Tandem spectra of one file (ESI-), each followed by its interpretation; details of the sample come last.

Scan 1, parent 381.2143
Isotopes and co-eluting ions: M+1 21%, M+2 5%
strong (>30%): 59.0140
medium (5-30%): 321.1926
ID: Mass differences fit C2H4O2 to 321.1926. Tentative formulas, best first: C17H33O9-, score 0.86. Assuming C17H33O9-: fragment formulas: 321.1926 C15H29O7-, 59.0140 C2H3O2-. RT 12.8 min. Energy setting: 40.

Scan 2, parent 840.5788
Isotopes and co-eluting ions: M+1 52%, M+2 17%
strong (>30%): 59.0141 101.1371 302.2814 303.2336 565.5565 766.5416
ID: The ion is C46H83NO10P-. Estimated probability 0.97. RT 12.8 min. Energy setting: 40.
Peaks:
766.5416 = C43H77NO8P- (C3H6O2 lost)
565.5565 = C37H73O3-
303.2336 = C20H31O2-
59.0141 = C2H3O2-

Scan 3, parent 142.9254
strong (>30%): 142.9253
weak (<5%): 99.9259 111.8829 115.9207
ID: Likely inorganic or metal-containing ion. Estimated probability 0.80. RT 12.8 min. Energy setting: 40.

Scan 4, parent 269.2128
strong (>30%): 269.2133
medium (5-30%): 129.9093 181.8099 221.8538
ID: Ion formula probably C16H29O3-. The spectrum may be mixed. RT 12.8 min. Energy setting: 40.

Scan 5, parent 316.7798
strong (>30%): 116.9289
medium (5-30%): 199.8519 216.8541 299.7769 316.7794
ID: Likely inorganic or metal-containing ion. Estimated probability 0.80. RT 12.8 min. Energy setting: 40.

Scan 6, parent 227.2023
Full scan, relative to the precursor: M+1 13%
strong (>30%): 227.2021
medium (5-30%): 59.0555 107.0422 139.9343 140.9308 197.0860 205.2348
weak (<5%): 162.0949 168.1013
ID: Ion formula probably C14H27O2-. RT 12.7 min. Energy setting: 40.

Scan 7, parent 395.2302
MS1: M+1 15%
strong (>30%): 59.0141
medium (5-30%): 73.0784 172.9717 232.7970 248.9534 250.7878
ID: Ion formula probably C18H35O9-. A better scan would help confirm this. Estimated probability 0.72. RT 12.8 min. Energy setting: 40.
Peaks:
59.0141 = C2H3O2-

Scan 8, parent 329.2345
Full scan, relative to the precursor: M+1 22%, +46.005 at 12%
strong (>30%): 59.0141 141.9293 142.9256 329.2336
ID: Ion formula probably C18H33O5-. A better scan would help confirm this. RT 12.8 min. Energy setting: 40.

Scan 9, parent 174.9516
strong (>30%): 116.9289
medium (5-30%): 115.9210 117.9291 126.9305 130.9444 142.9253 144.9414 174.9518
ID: Likely inorganic or metal-containing ion. Estimated probability 0.80. RT 12.8 min. Energy setting: 40.

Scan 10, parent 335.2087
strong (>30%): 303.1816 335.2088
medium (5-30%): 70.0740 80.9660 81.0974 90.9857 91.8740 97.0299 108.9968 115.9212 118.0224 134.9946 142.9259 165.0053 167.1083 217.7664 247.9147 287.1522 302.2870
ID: Mass differences fit CH4O to 303.1816. The spectrum may be mixed. RT 12.8 min. Energy setting: 40.

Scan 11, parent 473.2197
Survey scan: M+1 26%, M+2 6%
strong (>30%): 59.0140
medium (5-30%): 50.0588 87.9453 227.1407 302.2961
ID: Ion formula probably C26H33O8-. A better scan would help confirm this. Estimated probability 0.82. RT 12.8 min. Energy setting: 40.
Peaks:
59.0140 = C2H3O2-

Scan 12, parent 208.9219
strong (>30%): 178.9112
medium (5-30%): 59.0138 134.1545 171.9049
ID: Likely inorganic or metal-containing ion. Estimated probability 0.65. The spectrum may be mixed. RT 12.8 min. Energy setting: 40.

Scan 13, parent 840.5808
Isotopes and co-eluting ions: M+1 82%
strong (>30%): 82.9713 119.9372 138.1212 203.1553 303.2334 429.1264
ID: The ion is C46H83NO10P-. A better scan would help confirm this. RT 12.8 min. Energy setting: 40.

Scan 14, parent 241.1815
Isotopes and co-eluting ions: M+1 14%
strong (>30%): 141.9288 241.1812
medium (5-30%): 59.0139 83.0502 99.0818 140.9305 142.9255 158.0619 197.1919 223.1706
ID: Likely formula C14H26O3 ([M-H]-, ion C14H25O3-). Estimated probability 0.98. RT 12.8 min. Energy setting: 40.
Peaks:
241.1812 = precursor
223.1706 = C14H23O2- (H2O lost)
197.1919 = C13H25O- (CO2 lost)
99.0818 = C6H11O- (C8H14O2 lost)
83.0502 = C5H7O- (C9H18O2 lost)
59.0139 = C2H3O2- (C12H22O lost)

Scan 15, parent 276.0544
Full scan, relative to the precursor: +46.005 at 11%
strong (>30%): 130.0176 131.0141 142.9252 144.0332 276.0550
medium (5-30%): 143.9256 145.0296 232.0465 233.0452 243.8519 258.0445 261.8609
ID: Mass differences fit H2O to 258.0445. Tentative formulas, best first: C13H11ClN3O2-, score 0.28. RT 12.8 min. Energy setting: 40.

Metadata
Organism or sample type: Mus musculus
MS platform: Thermo Q Exactive HF hybrid Orbitrap
Sample: genotype: wild type; strain: FVB129 (wild-type control for FMR1); material: anterior cingulate cortex; treatment: WT; chromatography: Reversed phase; Thermo Hypersil GOLD aQ (100 x 2.1mm,1.9um)
Study: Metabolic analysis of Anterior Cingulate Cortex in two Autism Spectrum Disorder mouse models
